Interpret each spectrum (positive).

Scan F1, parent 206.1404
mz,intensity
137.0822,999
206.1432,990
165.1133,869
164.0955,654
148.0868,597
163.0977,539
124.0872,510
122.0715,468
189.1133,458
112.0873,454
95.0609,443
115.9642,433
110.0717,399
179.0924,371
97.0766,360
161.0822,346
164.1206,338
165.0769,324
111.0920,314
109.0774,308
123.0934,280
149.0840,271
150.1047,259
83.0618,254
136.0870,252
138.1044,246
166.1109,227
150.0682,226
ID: Neutral losses: NH3 to 189.1133, C2H7N to 161.0822. Fragments with one fitting formula: 148.0868 C8H10N3+, 137.0822 C6H9N4+, 136.0870 C7H10N3+, 124.0872 C6H10N3+, 122.0715 C6H8N3+, 112.0873 C5H10N3+, 111.0920 C6H11N2+, 110.0717 C5H8N3+, 97.0766 C5H9N2+, 95.0609 C5H7N2+. tR 6.8 min.

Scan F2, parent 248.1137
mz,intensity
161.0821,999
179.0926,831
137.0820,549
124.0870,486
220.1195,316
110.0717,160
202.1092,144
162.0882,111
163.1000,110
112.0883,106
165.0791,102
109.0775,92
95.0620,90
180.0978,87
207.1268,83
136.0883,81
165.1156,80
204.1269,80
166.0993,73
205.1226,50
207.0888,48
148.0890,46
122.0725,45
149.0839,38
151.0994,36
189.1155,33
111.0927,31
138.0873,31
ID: Ion formula probably C11H14N5O2+. tR 6.8 min.
Peak formulas, by exact mass: 110.0717 C5H8N3+ loss of C6H6N2O2 | 124.0870 C6H10N3+ loss of C5H4N2O2 | 137.0820 C6H9N4+ loss of C5H5NO2 | 161.0821 C8H9N4+ loss of C3H5NO2 | 165.0791 C9H11NO2+• | 179.0926 C8H11N4O+ loss of C3H3NO | 202.1092 C10H12N5+ loss of CH2O2 | 207.0888 C9H11N4O2+ loss of C2H3N | 220.1195 C10H14N5O+ loss of CO

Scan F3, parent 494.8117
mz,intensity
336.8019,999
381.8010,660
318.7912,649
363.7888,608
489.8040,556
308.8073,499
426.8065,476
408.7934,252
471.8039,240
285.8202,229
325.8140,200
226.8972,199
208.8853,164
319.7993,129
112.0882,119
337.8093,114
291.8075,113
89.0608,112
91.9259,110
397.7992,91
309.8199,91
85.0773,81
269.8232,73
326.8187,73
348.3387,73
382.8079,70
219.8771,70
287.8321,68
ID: Reads as inorganic or metal-containing ion. tR 6.9 min.

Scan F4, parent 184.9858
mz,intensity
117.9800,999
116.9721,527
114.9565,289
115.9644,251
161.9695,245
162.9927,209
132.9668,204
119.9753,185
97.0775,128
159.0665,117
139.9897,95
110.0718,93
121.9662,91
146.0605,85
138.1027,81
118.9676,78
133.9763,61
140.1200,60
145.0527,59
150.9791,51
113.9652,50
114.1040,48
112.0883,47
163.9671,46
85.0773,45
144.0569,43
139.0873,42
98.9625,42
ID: Reads as inorganic or metal-containing ion. tR 6.9 min.

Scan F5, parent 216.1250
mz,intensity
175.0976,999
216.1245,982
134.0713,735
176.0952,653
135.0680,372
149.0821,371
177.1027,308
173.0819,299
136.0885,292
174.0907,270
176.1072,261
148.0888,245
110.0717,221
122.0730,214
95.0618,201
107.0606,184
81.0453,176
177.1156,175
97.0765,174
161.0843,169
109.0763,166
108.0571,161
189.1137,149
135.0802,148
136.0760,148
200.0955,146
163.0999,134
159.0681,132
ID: Ion formula probably C11H14N5+. A better scan would help confirm this. tR 6.9 min.

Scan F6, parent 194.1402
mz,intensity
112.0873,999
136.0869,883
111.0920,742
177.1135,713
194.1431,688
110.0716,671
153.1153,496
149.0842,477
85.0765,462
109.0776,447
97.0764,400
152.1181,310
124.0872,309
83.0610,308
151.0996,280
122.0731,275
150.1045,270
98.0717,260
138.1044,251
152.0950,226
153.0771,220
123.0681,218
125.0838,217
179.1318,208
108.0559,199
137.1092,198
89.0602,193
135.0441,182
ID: Formula candidates: C9H16N5+ (61% of fragment height). If right, neutral C9H15N5, [M+H]+. Assuming C9H16N5+: peaks explained: 152.1181 C8H14N3+, 136.0869 C7H10N3+, 124.0872 C6H10N3+, 112.0873 C5H10N3+, 111.0920 C6H11N2+, 110.0716 C5H8N3+, 108.0559 C5H6N3+, 98.0717 C4H8N3+, 97.0764 C5H9N2+, 85.0765 C4H9N2+, 83.0610 C4H7N2+. Neutral losses: NH3 to 177.1135. tR 6.8 min.

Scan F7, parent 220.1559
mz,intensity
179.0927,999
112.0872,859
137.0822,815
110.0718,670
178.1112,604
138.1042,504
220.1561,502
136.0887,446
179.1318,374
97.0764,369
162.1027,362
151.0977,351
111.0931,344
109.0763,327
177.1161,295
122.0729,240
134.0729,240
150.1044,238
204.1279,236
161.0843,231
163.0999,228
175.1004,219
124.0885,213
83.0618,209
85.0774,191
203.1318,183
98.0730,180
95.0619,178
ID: The ion is C11H18N5+. This ion alone may not settle the call. Much of the strong signal is not assigned to this ion. tR 6.9 min.

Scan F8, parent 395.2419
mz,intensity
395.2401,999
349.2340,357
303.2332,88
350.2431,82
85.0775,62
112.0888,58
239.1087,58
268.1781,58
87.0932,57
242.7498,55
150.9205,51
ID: Ion formula probably C20H36NaO6+. tR 6.8 min.

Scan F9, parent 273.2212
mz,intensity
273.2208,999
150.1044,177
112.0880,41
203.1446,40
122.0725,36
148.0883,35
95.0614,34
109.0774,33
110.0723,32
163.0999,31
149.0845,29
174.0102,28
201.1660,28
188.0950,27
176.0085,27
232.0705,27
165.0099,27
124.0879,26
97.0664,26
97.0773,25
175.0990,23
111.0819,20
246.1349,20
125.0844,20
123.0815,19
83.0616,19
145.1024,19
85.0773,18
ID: Ion formula probably C19H29O+. A better scan would help confirm this. tR 6.9 min.

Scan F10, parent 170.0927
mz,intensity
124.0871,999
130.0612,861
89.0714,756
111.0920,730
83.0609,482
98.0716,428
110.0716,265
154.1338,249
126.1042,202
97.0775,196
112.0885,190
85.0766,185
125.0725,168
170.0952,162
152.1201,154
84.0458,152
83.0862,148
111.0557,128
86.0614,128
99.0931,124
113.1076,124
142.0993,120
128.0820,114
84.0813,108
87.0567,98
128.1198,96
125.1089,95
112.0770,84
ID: C7H12N3O2+; most likely C7H11N3O2 as [M+H]+. No structure assigned. tR 6.8 min.
Peak formulas, by exact mass: 83.0609 C4H7N2+ loss of C3H5NO2 | 83.0862 C6H11+ loss of CHN3O2 | 84.0813 C5H10N+ loss of C2H2N2O2 | 85.0766 C4H9N2+ loss of C3H3NO2 | 89.0714 C3H9N2O+ loss of C4H3NO | 98.0716 C4H8N3+ loss of C3H4O2 | 110.0716 C5H8N3+ loss of C2H4O2 | 111.0557 C5H7N2O+ loss of C2H5NO | 111.0920 C6H11N2+ loss of CHNO2 | 124.0871 C6H10N3+ loss of CH2O2 | 128.0820 C5H10N3O+ loss of C2H2O | 130.0612 C4H8N3O2+ loss of C3H4

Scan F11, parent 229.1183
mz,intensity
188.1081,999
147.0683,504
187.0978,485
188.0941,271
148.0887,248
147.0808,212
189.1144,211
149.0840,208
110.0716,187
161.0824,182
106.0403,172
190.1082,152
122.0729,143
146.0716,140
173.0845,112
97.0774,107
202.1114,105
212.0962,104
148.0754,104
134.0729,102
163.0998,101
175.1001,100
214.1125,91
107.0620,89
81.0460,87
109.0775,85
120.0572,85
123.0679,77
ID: Neutral losses: C5H8O4 to 97.0774. Fragments with one fitting formula: 161.0824 C8H9N4+, 146.0716 C8H8N3+, 110.0716 C5H8N3+, 106.0403 C5H4N3+. tR 6.8 min.

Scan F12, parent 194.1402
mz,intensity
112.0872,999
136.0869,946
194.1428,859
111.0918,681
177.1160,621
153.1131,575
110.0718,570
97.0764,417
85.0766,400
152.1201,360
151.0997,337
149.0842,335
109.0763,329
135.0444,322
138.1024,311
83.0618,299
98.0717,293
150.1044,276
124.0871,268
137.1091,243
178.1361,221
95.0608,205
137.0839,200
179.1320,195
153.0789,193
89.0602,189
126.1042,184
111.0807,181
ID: Formula candidates: C9H16N5+ (60% of fragment height). If right, neutral C9H15N5, [M+H]+. Assuming C9H16N5+: main product ions: 153.1131 C7H13N4+, 138.1024 C7H12N3+, 136.0869 C7H10N3+, 124.0871 C6H10N3+, 112.0872 C5H10N3+, 111.0918 C6H11N2+, 110.0718 C5H8N3+, 109.0763 C6H9N2+, 98.0717 C4H8N3+, 97.0764 C5H9N2+, 95.0608 C5H7N2+, 85.0766 C4H9N2+. tR 6.9 min.

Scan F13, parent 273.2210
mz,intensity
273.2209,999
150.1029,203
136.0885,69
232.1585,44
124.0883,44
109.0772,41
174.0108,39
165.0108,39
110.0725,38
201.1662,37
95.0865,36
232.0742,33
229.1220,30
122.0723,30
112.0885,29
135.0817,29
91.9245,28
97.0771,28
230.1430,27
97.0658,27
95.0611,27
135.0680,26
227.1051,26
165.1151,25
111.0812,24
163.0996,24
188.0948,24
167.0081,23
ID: Ion formula probably C19H29O+. A better scan would help confirm this. tR 6.9 min.

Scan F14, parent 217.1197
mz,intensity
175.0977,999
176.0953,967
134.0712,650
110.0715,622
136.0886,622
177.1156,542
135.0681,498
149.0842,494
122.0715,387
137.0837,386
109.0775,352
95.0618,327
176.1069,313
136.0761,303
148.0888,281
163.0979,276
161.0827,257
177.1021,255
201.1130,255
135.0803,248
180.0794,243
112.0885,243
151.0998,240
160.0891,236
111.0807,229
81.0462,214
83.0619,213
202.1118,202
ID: Fragments with one fitting formula: 161.0827 C8H9N4+, 134.0712 C7H8N3+, 122.0715 C6H8N3+, 111.0807 C7H11O+, 110.0715 C5H8N3+. tR 6.8 min.

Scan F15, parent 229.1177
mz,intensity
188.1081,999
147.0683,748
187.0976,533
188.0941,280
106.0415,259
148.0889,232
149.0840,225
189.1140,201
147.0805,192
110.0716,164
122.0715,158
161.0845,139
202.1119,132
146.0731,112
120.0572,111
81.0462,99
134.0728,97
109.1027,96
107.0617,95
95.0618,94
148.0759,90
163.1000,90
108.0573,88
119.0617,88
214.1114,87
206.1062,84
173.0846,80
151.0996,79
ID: Fragments with one fitting formula: 122.0715 C6H8N3+, 110.0716 C5H8N3+. tR 6.9 min.

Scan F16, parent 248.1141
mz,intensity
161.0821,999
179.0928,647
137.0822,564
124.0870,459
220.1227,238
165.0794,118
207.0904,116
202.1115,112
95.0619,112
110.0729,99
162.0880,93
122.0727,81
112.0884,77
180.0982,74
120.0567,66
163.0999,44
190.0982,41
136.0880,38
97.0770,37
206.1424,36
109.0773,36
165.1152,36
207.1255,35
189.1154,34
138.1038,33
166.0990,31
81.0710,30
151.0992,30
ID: Formula candidates: C11H14N5O2+ (68% of fragment height). If right, neutral C11H13N5O2, [M+H]+. Assuming C11H14N5O2+: main product ions: 190.0982 C10H12N3O+, 179.0928 C8H11N4O+, 161.0821 C8H9N4+, 137.0822 C6H9N4+, 124.0870 C6H10N3+, 120.0567 C6H6N3+. tR 6.9 min.

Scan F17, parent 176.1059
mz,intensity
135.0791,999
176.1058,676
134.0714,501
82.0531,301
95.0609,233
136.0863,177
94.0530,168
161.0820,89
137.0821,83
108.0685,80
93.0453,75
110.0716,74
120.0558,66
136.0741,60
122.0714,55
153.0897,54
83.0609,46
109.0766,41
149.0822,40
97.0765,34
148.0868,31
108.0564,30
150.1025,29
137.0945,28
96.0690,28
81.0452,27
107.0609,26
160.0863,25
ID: Fragments with one fitting formula: 134.0714 C7H8N3+, 122.0714 C6H8N3+, 120.0558 C6H6N3+, 110.0716 C5H8N3+. tR 6.9 min.

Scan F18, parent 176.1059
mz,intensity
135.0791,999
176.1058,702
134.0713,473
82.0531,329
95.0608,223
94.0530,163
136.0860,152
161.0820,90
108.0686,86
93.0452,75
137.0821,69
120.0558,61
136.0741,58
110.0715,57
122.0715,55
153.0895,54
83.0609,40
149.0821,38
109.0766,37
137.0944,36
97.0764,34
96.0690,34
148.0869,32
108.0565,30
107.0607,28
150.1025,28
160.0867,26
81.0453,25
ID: Fragments with one fitting formula: 134.0713 C7H8N3+, 122.0715 C6H8N3+, 120.0558 C6H6N3+, 110.0715 C5H8N3+. tR 6.8 min.

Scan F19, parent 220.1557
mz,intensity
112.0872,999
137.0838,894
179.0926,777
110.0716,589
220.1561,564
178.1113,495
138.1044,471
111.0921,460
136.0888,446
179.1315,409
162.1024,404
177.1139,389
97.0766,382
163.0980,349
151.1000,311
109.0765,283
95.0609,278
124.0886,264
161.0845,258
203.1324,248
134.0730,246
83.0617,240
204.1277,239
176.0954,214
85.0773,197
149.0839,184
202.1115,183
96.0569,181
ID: The ion is C11H18N5+. This ion alone may not settle the call. tR 6.8 min.

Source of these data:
Listed for the study as a whole: Homo sapiens, environmental samples
MS platform: Orbitrap (Q-Exactive)
Study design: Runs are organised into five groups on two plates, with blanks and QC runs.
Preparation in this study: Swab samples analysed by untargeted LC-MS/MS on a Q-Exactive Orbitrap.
Material: swab
MassIVE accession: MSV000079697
